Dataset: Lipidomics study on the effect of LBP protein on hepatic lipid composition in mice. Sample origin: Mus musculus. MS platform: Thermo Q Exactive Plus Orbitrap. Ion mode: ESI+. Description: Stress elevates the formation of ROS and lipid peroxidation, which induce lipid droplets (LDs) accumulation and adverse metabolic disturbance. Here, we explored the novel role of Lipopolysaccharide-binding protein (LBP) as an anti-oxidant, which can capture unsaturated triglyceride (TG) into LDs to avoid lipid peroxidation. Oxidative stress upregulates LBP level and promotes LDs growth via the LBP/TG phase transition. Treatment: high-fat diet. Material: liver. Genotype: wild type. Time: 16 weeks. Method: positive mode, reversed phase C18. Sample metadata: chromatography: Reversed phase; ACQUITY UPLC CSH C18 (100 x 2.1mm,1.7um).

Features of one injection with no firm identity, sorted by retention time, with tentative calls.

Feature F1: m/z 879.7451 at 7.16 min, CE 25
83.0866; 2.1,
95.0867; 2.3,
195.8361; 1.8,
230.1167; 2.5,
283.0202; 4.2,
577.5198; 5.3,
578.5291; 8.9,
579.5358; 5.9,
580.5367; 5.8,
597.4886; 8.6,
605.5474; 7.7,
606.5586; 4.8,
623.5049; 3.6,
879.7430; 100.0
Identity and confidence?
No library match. Formula: undetermined. By mass alone: 95.0867 C7H11+, 83.0866 C6H11+.

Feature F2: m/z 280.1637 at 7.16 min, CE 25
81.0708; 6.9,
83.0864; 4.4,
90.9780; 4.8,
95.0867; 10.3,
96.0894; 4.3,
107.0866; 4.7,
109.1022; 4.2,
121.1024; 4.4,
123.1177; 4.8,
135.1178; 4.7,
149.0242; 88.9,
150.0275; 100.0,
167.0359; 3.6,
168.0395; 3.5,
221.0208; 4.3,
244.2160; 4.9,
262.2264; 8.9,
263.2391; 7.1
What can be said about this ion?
The ion is C16H23O4+. The selected precursor is its M+1 isotope peak. The spectrum may be mixed.

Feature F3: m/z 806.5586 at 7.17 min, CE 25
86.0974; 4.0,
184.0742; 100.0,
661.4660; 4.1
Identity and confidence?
Ion C42H81NO11P+, likely [M+H]+ of C42H80NO11P; structure open. Confidence 0.76.
Fragment ions: 86.0974 = C5H12N+ | 184.0742 = C5H15NO4P+ | 661.4660 = C39H66O6P+

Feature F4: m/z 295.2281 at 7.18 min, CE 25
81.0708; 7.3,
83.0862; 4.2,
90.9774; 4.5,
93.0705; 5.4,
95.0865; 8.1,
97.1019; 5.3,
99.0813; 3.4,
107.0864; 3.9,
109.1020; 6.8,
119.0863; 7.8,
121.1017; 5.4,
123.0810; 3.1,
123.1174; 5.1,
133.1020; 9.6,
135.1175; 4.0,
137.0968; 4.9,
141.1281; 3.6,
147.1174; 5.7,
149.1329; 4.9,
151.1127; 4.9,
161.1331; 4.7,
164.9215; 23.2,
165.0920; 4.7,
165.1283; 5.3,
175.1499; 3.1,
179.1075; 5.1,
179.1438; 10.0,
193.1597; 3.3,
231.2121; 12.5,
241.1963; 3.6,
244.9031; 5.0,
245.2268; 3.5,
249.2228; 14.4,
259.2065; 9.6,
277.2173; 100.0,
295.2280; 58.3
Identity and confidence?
The ion is C18H31O3+.

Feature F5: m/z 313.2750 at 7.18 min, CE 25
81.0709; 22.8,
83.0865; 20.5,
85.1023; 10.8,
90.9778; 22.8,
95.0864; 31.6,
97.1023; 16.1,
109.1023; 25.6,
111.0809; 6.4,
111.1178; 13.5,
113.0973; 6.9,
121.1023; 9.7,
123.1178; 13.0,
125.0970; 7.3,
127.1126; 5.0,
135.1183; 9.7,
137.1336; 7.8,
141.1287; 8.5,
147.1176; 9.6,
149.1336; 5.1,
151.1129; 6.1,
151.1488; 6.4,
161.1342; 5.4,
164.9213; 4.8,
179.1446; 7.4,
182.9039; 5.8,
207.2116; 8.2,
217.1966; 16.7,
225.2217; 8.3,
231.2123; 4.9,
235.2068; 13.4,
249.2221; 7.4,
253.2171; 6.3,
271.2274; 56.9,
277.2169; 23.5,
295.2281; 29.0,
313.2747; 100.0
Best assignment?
The ion is C19H37O3+. May be an in-source fragment. Confidence 0.99.
Fragment ions: 81.0709 = C6H9+ | 83.0865 = C6H11+ | 85.1023 = C6H13+ | 95.0864 = C7H11+ | 97.1023 = C7H13+ | 109.1023 = C8H13+ | 111.0809 = C7H11O+ | 111.1178 = C8H15+ | 113.0973 = C7H13O+ | 121.1023 = C9H13+ | 123.1178 = C9H15+ | 125.0970 = C8H13O+ | 127.1126 = C8H15O+ | 135.1183 = C10H15+ | 137.1336 = C10H17+ | 141.1287 = C9H17O+ | 147.1176 = C11H15+ | 149.1336 = C11H17+ | 151.1129 = C10H15O+ | 151.1488 = C11H19+ | 161.1342 = C12H17+ | 207.2116 = C15H27+ | 217.1966 = C16H25+ (C3H12O3 lost) | 231.2123 = C17H27+ (C2H10O3 lost) | 235.2068 = C16H27O+ (C3H10O2 lost) | 313.2747 = C19H37O3+ precursor

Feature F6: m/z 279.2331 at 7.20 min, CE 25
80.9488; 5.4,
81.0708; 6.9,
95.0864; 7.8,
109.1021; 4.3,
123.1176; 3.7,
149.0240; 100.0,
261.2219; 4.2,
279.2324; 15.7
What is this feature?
The ion is C18H31O2+. May be an in-source fragment. Some main peaks are unassigned, so the spectrum may be mixed. The spectrum may be mixed.

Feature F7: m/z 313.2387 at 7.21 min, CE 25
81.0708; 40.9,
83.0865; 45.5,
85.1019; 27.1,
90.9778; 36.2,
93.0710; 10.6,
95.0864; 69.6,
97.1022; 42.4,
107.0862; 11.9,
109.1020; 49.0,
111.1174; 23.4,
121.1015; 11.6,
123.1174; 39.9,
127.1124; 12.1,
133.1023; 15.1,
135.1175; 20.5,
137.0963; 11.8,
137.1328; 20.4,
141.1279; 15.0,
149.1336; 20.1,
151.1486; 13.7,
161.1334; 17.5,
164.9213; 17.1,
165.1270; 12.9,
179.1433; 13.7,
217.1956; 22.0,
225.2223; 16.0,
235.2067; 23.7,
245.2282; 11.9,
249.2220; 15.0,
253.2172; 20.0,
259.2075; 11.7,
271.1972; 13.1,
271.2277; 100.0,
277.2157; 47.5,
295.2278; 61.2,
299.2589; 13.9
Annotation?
The ion is C18H33O4+. Confidence 0.98. The spectrum may be mixed.
Fragment ions: 81.0708 = C6H9+ | 83.0865 = C6H11+ | 85.1019 = C6H13+ | 93.0710 = C7H9+ | 95.0864 = C7H11+ | 97.1022 = C7H13+ | 107.0862 = C8H11+ | 109.1020 = C8H13+ | 111.1174 = C8H15+ | 121.1015 = C9H13+ | 123.1174 = C9H15+ | 127.1124 = C8H15O+ | 133.1023 = C10H13+ | 135.1175 = C10H15+ | 137.0963 = C9H13O+ | 137.1328 = C10H17+ | 141.1279 = C9H17O+ | 149.1336 = C11H17+ | 151.1486 = C11H19+ | 161.1334 = C12H17+ | 225.2223 = C15H29O+ (C3H4O3 lost) | 235.2067 = C16H27O+ (C2H6O3 lost) | 259.2075 = C18H27O+ (3 H2O lost)

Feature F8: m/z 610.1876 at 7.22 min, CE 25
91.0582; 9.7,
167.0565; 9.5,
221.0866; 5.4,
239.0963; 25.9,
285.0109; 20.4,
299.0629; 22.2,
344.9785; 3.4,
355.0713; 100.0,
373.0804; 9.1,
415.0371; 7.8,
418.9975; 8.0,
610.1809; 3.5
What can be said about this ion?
Likely siloxane background ion. Confidence 0.95.

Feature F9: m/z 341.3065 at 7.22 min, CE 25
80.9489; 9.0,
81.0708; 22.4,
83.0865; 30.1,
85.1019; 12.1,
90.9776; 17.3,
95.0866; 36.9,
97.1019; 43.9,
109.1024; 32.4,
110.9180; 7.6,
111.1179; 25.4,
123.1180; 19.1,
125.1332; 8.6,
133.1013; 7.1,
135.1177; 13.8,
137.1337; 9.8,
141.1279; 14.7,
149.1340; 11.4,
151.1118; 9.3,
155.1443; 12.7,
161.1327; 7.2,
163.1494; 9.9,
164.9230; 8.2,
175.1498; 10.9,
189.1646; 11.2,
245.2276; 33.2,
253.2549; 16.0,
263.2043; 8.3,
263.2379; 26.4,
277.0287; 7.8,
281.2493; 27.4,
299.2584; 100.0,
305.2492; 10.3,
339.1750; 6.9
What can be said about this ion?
Ion C21H41O3+, likely [M+H]+ of C21H40O3; structure open. Confidence 0.82.
Fragment ions: 81.0708 = C6H9+ | 83.0865 = C6H11+ | 85.1019 = C6H13+ | 95.0866 = C7H11+ | 97.1019 = C7H13+ | 109.1024 = C8H13+ | 111.1179 = C8H15+ | 123.1180 = C9H15+ | 125.1332 = C9H17+ | 133.1013 = C10H13+ | 135.1177 = C10H15+ | 137.1337 = C10H17+ | 141.1279 = C9H17O+ | 149.1340 = C11H17+ | 155.1443 = C10H19O+ | 163.1494 = C12H19+ | 175.1498 = C13H19+ | 245.2276 = C18H29+ (C3H12O3 lost) | 253.2549 = C17H33O+ (C4H8O2 lost) | 281.2493 = C18H33O2+ (C3H8O lost)

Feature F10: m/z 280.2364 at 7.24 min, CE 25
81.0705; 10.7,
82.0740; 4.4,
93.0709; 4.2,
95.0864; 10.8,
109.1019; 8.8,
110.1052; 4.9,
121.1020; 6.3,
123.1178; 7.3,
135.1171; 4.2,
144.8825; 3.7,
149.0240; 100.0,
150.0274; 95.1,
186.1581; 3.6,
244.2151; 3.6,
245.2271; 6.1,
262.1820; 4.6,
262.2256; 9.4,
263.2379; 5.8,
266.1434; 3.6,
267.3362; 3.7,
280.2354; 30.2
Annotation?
The ion is C18H31O2+. The selected precursor is its M+1 isotope peak. The spectrum may be mixed.

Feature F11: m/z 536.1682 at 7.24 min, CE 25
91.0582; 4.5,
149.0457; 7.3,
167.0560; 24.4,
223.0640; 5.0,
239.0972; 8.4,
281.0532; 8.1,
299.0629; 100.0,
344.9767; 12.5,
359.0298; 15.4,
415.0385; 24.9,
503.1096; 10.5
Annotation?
Likely siloxane background ion. Confidence 0.95.

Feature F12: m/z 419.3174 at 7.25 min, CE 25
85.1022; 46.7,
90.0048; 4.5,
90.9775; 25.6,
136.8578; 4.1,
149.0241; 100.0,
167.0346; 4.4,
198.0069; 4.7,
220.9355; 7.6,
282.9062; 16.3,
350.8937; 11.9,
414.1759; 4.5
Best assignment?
[M+H]+ of C26H42O4; probably Diisononyl phthalate, CC(C)CCCCCCOC(=O)c1ccccc1C(=O)OCCCCCCC(C)C or a near isomer. Confidence 0.83.
Possible structures for C26H42O4 [M+H]+ (probability): Diisononyl phthalate, CC(C)CCCCCCOC(=O)c1ccccc1C(=O)OCCCCCCC(C)C, p=39% | Bis(3,5,5-trimethylhexyl) phthalate, CC(CCOC(=O)c1ccccc1C(=O)OCCC(C)CC(C)(C)C)CC(C)(C)C, p=4% | other, p=57%
Fragment ions: 85.1022 = C6H13+ | 149.0241 = C8H5O3+ | 167.0346 = C8H7O4+

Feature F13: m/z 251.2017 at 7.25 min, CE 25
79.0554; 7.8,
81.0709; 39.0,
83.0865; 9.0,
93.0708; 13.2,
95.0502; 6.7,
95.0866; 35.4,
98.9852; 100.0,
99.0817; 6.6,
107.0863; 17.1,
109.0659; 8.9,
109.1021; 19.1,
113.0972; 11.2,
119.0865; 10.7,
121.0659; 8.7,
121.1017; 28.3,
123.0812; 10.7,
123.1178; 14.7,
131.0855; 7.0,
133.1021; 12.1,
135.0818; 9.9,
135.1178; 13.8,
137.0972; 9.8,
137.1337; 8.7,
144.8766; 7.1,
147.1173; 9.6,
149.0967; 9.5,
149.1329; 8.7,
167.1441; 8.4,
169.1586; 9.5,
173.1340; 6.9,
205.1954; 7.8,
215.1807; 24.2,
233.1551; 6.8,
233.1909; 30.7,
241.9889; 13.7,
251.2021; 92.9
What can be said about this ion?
The ion is C16H27O2+. Confidence 1.00.
Fragment ions: 79.0554 = C6H7+ | 81.0709 = C6H9+ | 83.0865 = C6H11+ | 93.0708 = C7H9+ | 95.0502 = C6H7O+ | 95.0866 = C7H11+ | 99.0817 = C6H11O+ | 107.0863 = C8H11+ | 109.0659 = C7H9O+ | 109.1021 = C8H13+ | 113.0972 = C7H13O+ | 119.0865 = C9H11+ | 121.0659 = C8H9O+ | 121.1017 = C9H13+ | 123.0812 = C8H11O+ | 123.1178 = C9H15+ | 133.1021 = C10H13+ | 135.0818 = C9H11O+ | 135.1178 = C10H15+ | 137.0972 = C9H13O+ | 137.1337 = C10H17+ | 147.1173 = C11H15+ | 149.0967 = C10H13O+ | 149.1329 = C11H17+ | 167.1441 = C11H19O+ (C5H8O lost) | 173.1340 = C13H17+ (C3H10O2 lost) | 215.1807 = C16H23+ (2 H2O lost) | 251.2021 = C16H27O2+ precursor

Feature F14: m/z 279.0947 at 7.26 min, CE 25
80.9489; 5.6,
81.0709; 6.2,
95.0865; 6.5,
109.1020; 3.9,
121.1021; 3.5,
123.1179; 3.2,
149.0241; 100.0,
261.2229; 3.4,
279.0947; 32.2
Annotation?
Best ion formula, uncertain: C18H16OP+. This spectrum alone may not be enough to confirm it. Some main peaks are unassigned, so the spectrum may be mixed. The spectrum may be mixed.

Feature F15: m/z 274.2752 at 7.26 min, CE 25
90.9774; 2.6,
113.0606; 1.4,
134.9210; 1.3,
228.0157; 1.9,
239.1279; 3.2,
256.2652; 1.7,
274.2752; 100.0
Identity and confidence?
The ion is C16H36NO2+. This scan alone may not settle the call.

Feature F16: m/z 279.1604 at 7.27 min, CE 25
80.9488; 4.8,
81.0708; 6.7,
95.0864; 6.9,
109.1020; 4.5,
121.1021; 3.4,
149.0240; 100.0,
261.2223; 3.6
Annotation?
Ion C16H23O4+, likely [M+H]+ of C16H22O4; structure open. Confidence 0.94.
Possible structures for C16H22O4 [M+H]+ (probability): Dibutyl phthalate, CCCCOC(=O)c1ccccc1C(=O)OCCCC, p=30% | Diisobutyl phthalate, CC(C)COC(=O)c1ccccc1C(=O)OCC(C)C, p=8% | other, p=62%
Fragment ions: 81.0708 = C6H9+ | 95.0864 = C7H11+ | 109.1020 = C8H13+ | 149.0240 = C8H5O3+
